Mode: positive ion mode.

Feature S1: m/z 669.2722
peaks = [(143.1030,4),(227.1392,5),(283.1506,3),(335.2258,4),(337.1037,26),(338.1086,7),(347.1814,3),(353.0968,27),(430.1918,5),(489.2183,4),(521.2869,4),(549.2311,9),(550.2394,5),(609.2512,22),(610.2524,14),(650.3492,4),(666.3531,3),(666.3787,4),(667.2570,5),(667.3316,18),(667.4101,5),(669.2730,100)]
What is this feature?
Losses from the precursor: C2H4O2 to 609.2512. It comes off at 3.7 min.

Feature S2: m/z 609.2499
peaks = [(123.0745,3),(181.1000,3,"C14H13+"),(227.1438,5,"C16H19O+"),(293.1345,2),(337.1028,16),(356.2157,2),(365.1400,5),(366.1402,2),(375.1818,2),(401.2185,3,"C20H33O8+"),(417.2488,2,"C21H37O8+"),(429.1843,3,"C22H30NaO7+"),(439.2321,2),(447.1583,2,"C21H28NaO9+"),(489.2069,4),(490.2058,4),(549.2297,12),(550.2281,4),(606.3351,3),(606.4066,2),(607.3196,11),(609.2497,100,"C28H42NaO13+ precursor")]
Annotation?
Best ion formula, uncertain: C28H42NaO13+. This scan alone may not settle the call. Confidence 0.81. It comes off at 3.7 min.

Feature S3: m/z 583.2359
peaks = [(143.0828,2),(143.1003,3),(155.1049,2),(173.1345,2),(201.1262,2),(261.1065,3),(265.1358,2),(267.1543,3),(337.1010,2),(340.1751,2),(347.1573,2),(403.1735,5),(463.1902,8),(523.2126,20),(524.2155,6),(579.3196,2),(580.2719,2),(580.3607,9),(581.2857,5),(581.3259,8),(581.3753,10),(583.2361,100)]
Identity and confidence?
Best ion formula, uncertain: C26H40NaO13+. It comes off at 3.6 min.

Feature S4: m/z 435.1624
peaks = [(125.0893,2),(153.0851,1),(171.0983,4,"C7H16NaO3+"),(175.1056,1),(189.1093,5,"C9H17O4+"),(227.1261,23),(228.1297,5),(235.1334,2,"C14H19O3+"),(245.1375,16),(246.1371,2),(247.1284,1),(263.1503,1),(313.1241,1),(321.1609,1),(377.1575,2),(397.2213,8),(398.2229,2),(415.2305,21),(416.2346,6),(417.2438,2),(433.2533,5),(435.1621,100,"C20H28NaO9+ precursor")]
Best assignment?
Best ion formula, uncertain: C20H28NaO9+. This scan alone may not settle the call. Confidence 0.76. It comes off at 3.5 min.

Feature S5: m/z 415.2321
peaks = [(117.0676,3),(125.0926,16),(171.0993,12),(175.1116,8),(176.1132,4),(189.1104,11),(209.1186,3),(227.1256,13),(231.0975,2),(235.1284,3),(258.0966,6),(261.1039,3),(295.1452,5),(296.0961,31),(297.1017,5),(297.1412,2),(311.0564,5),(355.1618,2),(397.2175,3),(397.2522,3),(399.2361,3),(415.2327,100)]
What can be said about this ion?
Composition C21H35O8+; not identified further. This ion alone may not settle the call. It comes off at 3.4 min.

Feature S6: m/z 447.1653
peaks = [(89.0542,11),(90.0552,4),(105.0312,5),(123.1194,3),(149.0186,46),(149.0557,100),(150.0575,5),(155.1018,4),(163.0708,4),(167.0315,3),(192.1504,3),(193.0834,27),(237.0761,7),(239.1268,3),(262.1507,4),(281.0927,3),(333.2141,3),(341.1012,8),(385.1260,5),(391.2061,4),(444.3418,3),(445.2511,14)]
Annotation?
Best ion formula, uncertain: C23H27O9+. This scan alone may not settle the call. Much of the strong signal is not assigned to this ion. It comes off at 3.7 min.

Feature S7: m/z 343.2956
peaks = [(105.0281,3),(163.0721,15),(193.0853,2),(240.2308,100,"C15H30NO+"),(241.2360,16),(343.2928,9,"C19H39N2O3+ precursor")]
What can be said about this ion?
Best ion formula, uncertain: C19H39N2O3+. This scan alone may not settle the call. Confidence 0.86. It comes off at 3.7 min.

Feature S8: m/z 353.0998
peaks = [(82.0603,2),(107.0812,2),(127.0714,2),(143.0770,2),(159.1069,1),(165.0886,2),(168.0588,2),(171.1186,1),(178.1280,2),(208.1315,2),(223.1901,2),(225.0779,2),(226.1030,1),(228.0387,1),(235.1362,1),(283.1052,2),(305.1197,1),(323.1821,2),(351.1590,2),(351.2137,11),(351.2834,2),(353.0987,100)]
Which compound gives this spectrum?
Best ion formula, uncertain: C18H18NaO6+. This ion alone may not settle the call. It comes off at 3.7 min.

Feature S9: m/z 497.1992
peaks = [(99.0386,4),(117.0609,4),(123.0386,4),(133.0964,4),(173.1141,4),(235.1329,4),(259.0937,98),(260.0970,4),(261.1095,100),(262.1103,12),(271.1268,4),(287.1242,4),(337.1041,5),(437.1818,13,"C22H29O9+ (H5NaO2 lost)"),(439.1827,4),(461.3416,5),(494.2573,6),(494.2795,6),(495.2182,6),(495.2656,6),(495.3019,8),(497.1963,65,"C22H34NaO11+ precursor")]
Best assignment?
Best ion formula, uncertain: C22H34NaO11+. This scan alone may not settle the call. Confidence 0.73. It comes off at 3.5 min.

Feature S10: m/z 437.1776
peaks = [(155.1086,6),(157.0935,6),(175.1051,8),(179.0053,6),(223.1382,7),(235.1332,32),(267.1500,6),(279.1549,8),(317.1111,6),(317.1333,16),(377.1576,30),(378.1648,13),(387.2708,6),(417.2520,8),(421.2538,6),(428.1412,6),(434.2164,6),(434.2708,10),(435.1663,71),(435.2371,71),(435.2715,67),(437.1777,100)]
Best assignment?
Best ion formula, uncertain: C20H30NaO9+. This scan alone may not settle the call. It comes off at 3.5 min.

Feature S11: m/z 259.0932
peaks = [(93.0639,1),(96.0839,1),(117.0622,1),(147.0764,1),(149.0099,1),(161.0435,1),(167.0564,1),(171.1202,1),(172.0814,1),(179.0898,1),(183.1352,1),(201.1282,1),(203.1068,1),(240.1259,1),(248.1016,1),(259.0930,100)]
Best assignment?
Best ion formula, uncertain: C13H16NaO4+. This scan alone may not settle the call. It comes off at 3.6 min.

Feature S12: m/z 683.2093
peaks = [(260.1638,2),(283.7214,2),(338.1105,6),(339.1092,3),(351.1840,3),(351.2069,4),(353.0981,100),(353.2308,3),(354.1042,18),(355.1076,2),(365.1444,11,"C15H25O10+"),(366.1363,9),(367.2070,3),(392.2111,3),(447.2054,2),(447.2618,2),(463.2562,2),(680.2627,2),(680.4172,5),(681.3447,7),(681.4015,6)]
What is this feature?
Best ion formula, uncertain: C36H36NaO12+. Confidence 0.59. It comes off at 3.7 min.

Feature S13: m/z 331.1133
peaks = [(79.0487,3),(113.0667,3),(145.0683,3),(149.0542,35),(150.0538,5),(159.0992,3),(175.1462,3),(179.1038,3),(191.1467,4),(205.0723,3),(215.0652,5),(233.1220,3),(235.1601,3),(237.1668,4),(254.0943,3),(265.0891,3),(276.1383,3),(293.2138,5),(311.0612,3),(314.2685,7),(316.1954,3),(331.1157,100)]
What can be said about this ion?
Best ion formula, uncertain: C16H20NaO6+. This scan alone may not settle the call. It comes off at 3.5 min.

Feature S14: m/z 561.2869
peaks = [(143.1109,29),(159.1136,27,"C7H15N2O2+"),(183.1044,25),(227.1240,37,"C8H15N6O2+"),(261.0983,23),(261.1479,26),(279.1568,23),(291.1524,25),(293.1758,75),(321.1666,31),(349.2004,23),(353.0936,64,"C14H17N4O5S+"),(373.2235,28),(374.1852,23),(415.2373,33),(443.2607,22),(447.2687,28),(485.2718,23),(501.2270,29,"C24H33N6O4S+ (C3H8O lost)"),(543.2800,62),(559.2806,72),(559.3268,100)]
What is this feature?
Best ion formula, uncertain: C27H41N6O5S+. This spectrum alone may not be enough to confirm it. Confidence 0.57. It comes off at 3.7 min.

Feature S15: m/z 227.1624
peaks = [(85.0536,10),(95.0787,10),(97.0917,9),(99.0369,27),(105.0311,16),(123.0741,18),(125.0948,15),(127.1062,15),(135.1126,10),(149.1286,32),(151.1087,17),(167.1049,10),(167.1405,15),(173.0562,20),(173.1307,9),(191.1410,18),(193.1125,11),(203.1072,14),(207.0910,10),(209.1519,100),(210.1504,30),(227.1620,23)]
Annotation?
Best ion formula, uncertain: C13H23O3+. Much of the strong signal is not assigned to this ion. It comes off at 3.5 min.

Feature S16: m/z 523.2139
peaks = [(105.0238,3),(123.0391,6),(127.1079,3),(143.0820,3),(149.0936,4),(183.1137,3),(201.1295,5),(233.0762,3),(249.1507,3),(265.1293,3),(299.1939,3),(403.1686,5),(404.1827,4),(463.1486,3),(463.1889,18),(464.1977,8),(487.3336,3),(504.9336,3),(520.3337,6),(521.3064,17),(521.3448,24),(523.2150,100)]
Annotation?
Best ion formula, uncertain: C24H36NaO11+. It comes off at 3.6 min.

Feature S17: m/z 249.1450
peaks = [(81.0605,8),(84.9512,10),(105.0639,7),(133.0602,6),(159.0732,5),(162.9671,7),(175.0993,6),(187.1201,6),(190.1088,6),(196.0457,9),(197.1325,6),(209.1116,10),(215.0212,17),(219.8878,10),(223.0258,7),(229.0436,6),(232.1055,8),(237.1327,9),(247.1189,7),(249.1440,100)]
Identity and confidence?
Composition C13H22NaO3+; not identified further. This ion alone may not settle the call. It comes off at 3.5 min.

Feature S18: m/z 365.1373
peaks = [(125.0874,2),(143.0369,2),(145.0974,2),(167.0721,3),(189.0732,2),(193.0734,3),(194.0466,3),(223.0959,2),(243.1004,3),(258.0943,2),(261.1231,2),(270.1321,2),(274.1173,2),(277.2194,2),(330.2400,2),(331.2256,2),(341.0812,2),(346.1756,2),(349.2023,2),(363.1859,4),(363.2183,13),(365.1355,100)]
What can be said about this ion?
Composition C20H22NaO5+; not identified further. This ion alone may not settle the call. It comes off at 3.5 min.

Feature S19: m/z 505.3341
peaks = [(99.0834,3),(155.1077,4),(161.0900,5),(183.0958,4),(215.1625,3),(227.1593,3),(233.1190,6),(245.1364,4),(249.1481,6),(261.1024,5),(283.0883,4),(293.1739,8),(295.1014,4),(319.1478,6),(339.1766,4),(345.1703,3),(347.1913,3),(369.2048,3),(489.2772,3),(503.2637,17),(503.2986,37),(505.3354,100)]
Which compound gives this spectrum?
Composition C24H50NaO9+; not identified further. This ion alone may not settle the call. It comes off at 3.6 min.

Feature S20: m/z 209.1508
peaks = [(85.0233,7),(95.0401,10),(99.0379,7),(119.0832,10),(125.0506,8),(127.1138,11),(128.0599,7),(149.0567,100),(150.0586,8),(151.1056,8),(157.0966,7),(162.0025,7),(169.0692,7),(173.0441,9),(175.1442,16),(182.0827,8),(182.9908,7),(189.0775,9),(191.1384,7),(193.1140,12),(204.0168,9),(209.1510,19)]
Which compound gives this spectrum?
Unassigned. It comes off at 3.5 min.

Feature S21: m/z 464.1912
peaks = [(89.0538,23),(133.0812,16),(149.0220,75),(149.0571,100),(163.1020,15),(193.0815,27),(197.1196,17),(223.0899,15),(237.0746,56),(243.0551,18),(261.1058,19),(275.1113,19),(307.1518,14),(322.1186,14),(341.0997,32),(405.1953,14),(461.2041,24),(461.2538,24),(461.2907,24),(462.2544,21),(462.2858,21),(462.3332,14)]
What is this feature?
Best ion formula, uncertain: C23H30NO9+. This ion alone may not settle the call. Much of the strong signal is not assigned to this ion. It comes off at 3.7 min.

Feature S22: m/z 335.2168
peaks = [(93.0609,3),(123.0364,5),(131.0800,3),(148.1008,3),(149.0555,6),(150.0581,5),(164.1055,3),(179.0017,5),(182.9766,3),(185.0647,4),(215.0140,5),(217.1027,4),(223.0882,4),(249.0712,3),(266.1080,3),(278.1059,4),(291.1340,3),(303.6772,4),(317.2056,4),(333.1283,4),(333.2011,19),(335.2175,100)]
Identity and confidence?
Best ion formula, uncertain: C18H32NaO4+. This scan alone may not settle the call. It comes off at 3.8 min.

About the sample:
Organism: Homo sapiens
Mass spectrometer: maXis
Run details: clinical group: healthy; material: skin
Data set: DrugMetabolism
Keywords: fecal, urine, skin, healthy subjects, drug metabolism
